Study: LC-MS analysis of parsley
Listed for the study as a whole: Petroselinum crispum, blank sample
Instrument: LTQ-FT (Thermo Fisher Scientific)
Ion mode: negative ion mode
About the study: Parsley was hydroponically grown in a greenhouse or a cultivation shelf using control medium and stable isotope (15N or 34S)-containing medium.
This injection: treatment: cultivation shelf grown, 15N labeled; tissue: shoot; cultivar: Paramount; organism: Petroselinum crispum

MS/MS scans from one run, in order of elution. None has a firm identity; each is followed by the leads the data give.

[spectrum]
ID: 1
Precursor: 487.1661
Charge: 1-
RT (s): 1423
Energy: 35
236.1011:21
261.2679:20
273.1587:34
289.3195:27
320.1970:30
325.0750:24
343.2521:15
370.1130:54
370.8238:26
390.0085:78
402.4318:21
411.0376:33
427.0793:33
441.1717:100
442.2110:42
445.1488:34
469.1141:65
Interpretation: Ion formula probably C18H31O15-. A better scan would help confirm this. Some main peaks are unassigned, so the spectrum may be mixed.

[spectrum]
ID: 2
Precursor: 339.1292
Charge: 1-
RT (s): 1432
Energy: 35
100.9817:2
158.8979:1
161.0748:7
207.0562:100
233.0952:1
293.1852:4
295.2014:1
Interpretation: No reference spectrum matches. Candidate ion formulas, none certain: C18H19N4OS- (score 0.14, explains 78%).

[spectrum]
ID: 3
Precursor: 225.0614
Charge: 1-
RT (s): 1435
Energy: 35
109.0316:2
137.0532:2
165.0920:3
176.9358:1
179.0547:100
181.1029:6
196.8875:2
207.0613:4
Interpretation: Ion formula probably C7H13O8-.

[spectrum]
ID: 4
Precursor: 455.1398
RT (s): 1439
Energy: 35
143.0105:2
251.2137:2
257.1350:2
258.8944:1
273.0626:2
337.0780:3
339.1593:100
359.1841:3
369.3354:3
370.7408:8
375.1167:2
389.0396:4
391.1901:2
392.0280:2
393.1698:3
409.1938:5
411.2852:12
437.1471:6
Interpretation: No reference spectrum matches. Candidate ion formulas, none certain: C22H23N4O5S- (score 0.08, explains 43%).

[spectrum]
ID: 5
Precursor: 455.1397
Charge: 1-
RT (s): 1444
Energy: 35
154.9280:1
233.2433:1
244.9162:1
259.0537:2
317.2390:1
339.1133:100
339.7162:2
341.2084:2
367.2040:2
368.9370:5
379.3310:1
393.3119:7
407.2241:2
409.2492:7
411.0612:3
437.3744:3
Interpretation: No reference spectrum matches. Candidate ion formulas, none certain: C22H23N4O5S- (score 0.08, explains 34%).

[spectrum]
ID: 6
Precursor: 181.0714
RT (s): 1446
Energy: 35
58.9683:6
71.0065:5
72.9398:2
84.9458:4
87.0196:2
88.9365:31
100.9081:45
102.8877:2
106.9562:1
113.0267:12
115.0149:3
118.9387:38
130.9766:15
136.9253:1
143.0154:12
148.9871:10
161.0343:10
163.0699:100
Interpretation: Ion formula probably C6H13O6-. A better scan would help confirm this. Some main peaks are unassigned, so the spectrum may be mixed.

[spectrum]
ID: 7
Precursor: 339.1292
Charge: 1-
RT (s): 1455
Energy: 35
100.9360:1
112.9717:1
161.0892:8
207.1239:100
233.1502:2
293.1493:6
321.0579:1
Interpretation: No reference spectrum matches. Candidate ion formulas, none certain: C13H23O10- (score 0.58, explains 50%).

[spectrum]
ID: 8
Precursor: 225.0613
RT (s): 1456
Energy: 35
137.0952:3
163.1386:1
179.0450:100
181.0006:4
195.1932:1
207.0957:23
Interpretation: Ion formula probably C7H13O8-. A better scan would help confirm this. Some main peaks are unassigned, so the spectrum may be mixed.

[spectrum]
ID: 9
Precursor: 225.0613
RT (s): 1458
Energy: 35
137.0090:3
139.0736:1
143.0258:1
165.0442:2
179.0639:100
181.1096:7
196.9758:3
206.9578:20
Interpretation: Ion formula probably C7H13O8-. A better scan would help confirm this. Some main peaks are unassigned, so the spectrum may be mixed.

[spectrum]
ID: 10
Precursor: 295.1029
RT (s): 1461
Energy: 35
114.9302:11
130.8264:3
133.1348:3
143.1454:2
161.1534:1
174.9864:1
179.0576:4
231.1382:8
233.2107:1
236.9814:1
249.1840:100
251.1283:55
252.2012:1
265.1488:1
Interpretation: Ion formula probably C11H19O9-. Another ion of the same compound would help confirm this. Some main peaks are unassigned, so the spectrum may be mixed.

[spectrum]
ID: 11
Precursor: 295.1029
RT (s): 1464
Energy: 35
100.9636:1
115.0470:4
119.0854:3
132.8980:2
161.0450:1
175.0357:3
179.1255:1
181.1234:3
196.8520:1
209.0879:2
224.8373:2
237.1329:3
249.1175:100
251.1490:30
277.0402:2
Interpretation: Ion formula probably C11H19O9-. Another ion of the same compound would help confirm this. Some main peaks are unassigned, so the spectrum may be mixed.

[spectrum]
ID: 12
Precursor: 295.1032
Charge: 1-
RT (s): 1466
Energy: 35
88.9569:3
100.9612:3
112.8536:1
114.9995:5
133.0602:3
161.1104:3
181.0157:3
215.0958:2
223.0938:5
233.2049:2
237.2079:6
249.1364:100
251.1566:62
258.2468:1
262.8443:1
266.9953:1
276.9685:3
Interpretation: Ion formula probably C11H19O9-. Another ion of the same compound would help confirm this. Some main peaks are unassigned, so the spectrum may be mixed.

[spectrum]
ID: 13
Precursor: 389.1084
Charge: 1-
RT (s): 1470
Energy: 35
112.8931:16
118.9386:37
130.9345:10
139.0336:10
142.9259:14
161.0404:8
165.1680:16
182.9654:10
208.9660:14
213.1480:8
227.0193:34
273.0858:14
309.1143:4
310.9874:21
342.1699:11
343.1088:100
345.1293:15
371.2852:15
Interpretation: Ion formula probably C16H21O11-. Some main peaks are unassigned, so the spectrum may be mixed.

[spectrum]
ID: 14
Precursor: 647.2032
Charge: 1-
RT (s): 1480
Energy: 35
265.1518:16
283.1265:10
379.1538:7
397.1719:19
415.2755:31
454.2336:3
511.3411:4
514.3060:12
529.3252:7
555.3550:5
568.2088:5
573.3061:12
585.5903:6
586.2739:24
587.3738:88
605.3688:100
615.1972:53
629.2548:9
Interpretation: Ion formula probably C24H39O20-. A better scan would help confirm this. Some main peaks are unassigned, so the spectrum may be mixed.

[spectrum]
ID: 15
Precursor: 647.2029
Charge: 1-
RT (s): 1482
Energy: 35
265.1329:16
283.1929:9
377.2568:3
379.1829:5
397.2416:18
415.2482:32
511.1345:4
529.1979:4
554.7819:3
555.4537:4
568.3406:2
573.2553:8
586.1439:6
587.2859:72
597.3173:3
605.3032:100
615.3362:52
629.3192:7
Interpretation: Ion formula probably C24H39O20-. A better scan would help confirm this. Some main peaks are unassigned, so the spectrum may be mixed.

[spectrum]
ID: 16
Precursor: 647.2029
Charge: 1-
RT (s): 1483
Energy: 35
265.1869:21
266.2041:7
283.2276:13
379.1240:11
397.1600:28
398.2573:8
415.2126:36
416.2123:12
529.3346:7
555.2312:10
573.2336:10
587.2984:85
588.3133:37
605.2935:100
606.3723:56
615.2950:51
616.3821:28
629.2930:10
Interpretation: Ion formula probably C24H39O20-. A better scan would help confirm this. Some main peaks are unassigned, so the spectrum may be mixed.

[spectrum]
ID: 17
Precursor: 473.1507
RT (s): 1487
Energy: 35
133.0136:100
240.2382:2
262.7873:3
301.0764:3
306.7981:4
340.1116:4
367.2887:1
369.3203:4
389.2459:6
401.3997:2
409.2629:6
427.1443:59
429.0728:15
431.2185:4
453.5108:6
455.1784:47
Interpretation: Ion formula probably C17H29O15-. The spectrum may be mixed.
Peak formulas, by exact mass: m/z 427.1443 C16H27O13- loss of CH2O2; m/z 133.0136 C4H5O5-

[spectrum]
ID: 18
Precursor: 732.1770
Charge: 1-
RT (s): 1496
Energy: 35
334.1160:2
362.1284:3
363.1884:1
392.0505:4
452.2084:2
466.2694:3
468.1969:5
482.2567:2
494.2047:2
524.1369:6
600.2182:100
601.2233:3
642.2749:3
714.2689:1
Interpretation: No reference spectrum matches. Candidate ion formulas, none certain: C25H40N3O18P2- (score 0.34, explains 91%).

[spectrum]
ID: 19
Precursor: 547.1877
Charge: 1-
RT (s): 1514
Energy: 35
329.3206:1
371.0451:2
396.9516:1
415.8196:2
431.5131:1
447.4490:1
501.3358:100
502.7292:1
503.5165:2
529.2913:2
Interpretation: Ion formula probably C20H35O17-. Some main peaks are unassigned, so the spectrum may be mixed.

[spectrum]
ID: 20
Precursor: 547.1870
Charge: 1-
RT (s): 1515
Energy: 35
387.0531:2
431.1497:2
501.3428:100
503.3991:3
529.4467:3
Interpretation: Ion formula probably C20H35O17-. A better scan would help confirm this. Some main peaks are unassigned, so the spectrum may be mixed.

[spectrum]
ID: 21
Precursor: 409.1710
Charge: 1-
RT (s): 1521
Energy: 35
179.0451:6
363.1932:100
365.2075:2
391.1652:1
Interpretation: Ion formula C17H29O11-; adduct and structure open. A better scan would help confirm this. Some main peaks are unassigned, so the spectrum may be mixed.

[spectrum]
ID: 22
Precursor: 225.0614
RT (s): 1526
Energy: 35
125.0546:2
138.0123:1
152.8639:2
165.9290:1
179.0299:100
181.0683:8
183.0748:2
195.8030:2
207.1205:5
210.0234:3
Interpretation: Ion formula probably C7H13O8-. A better scan would help confirm this. Some main peaks are unassigned, so the spectrum may be mixed.

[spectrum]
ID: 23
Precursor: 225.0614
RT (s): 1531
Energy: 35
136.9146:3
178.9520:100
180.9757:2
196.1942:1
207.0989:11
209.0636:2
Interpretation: Ion formula probably C7H13O8-. A better scan would help confirm this. Some main peaks are unassigned, so the spectrum may be mixed.

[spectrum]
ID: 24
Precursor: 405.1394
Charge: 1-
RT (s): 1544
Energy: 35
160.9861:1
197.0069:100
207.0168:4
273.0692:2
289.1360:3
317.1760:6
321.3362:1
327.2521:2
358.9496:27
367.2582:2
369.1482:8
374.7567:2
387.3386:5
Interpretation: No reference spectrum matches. Candidate ion formulas, none certain: C22H21N4O2S- (score 0.10, explains 46%).

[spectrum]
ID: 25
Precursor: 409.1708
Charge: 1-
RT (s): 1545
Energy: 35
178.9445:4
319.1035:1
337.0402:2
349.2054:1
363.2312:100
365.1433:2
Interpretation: Ion formula probably C17H29O11-. A better scan would help confirm this. Some main peaks are unassigned, so the spectrum may be mixed.
